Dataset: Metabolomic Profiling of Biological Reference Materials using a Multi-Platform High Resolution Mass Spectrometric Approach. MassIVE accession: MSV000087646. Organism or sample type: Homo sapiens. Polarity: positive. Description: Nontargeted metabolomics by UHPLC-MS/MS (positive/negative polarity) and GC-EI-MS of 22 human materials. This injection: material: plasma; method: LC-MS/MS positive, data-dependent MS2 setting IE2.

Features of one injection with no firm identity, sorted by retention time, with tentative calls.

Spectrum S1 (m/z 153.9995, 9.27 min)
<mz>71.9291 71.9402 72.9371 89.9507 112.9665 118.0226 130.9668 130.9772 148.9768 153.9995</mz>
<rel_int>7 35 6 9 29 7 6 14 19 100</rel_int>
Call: Reads as inorganic or metal-containing ion. Estimated probability 0.65.

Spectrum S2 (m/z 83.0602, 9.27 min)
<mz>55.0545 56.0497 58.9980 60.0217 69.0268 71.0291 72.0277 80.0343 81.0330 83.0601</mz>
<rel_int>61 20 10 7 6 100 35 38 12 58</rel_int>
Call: C4H7N2+; most likely C4H6N2 as [M+H]+. No structure assigned. Some main peaks are unassigned, so the spectrum may be mixed.

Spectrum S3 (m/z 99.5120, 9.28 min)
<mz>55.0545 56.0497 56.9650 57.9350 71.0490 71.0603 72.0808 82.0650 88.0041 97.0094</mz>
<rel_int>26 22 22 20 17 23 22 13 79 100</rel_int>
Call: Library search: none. Formula: undetermined.
